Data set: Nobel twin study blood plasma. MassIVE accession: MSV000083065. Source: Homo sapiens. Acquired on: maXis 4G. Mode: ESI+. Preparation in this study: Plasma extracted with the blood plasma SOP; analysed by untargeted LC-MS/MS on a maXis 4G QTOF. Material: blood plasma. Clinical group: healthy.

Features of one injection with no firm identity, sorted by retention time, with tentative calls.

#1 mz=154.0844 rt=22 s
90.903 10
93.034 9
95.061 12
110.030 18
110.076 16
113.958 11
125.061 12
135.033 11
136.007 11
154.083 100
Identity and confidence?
Ion formula probably C6H13NNaO2+. A better scan would help confirm this.

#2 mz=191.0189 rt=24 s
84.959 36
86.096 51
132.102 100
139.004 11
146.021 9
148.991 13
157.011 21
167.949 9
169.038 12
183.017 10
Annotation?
Ion formula probably C5H4N4NaO3+. Another ion of the same compound would help confirm this. Some main peaks are unassigned, so the spectrum may be mixed.

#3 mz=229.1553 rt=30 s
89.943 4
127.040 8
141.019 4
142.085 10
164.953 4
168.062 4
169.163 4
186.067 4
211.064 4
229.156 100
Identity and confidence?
Ion formula probably C11H21N2O3+. A better scan would help confirm this.

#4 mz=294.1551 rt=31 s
86.097 24 C5H12N+
132.102 50 C6H14NO2+
145.047 10
163.001 9
166.087 28 C9H12NO2+
230.136 25
258.137 13
259.135 11
276.146 100 C12H22NO6+ (loss of H2O)
294.155 30 precursor
What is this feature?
C12H24NO7+; most likely C12H23NO7 as [M+H]+. No structure assigned.

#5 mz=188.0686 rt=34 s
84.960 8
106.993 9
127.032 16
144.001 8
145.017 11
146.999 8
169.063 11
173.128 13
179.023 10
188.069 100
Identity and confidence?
Ion formula C9H11NNaO2+; adduct and structure open. Another ion of the same compound would help confirm this.

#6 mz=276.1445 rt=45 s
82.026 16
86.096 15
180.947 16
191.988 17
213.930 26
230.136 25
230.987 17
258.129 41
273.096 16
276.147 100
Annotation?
Ion formula C12H22NO6+; adduct and structure open. A better scan would help confirm this. Some main peaks are unassigned, so the spectrum may be mixed.

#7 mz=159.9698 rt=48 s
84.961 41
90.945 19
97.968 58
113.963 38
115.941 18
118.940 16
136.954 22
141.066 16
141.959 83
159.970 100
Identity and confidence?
Reads as inorganic or metal-containing ion.

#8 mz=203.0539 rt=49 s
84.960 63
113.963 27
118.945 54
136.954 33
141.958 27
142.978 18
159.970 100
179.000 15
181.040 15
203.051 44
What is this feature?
Formula: undetermined. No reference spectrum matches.

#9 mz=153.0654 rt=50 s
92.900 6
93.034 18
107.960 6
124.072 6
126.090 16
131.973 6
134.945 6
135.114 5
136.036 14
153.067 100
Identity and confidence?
Ion formula C7H9N2O2+; adduct and structure open. A better scan would help confirm this.

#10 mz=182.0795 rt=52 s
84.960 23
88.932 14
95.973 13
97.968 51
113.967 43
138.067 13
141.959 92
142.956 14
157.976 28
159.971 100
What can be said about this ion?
Reads as inorganic or metal-containing ion.

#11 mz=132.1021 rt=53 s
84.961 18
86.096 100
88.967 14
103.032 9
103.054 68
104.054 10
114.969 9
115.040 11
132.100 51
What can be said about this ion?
Neutral losses: CH2O2 to 86.096. By mass alone: 86.096 C5H12N+. Often a marker: 86.096 (leucine or isoleucine immonium); isomers are possible. Formula: undetermined. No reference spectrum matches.

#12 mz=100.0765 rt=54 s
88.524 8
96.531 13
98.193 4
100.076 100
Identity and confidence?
Ion formula probably C5H10NO+. A better scan would help confirm this.

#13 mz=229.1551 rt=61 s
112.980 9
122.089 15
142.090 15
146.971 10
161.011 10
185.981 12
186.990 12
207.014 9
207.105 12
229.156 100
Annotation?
Ion formula C11H21N2O3+; adduct and structure open. A better scan would help confirm this.

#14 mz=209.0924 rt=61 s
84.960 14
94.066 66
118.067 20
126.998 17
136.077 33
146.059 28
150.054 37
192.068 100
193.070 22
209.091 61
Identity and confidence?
By mass alone: 94.066 C6H8N+. Formula: undetermined. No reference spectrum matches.

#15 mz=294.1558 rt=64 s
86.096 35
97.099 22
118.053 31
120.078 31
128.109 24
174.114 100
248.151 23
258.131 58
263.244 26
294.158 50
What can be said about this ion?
Ion formula C12H24NO7+; adduct and structure open. A better scan would help confirm this. Some main peaks are unassigned, so the spectrum may be mixed.
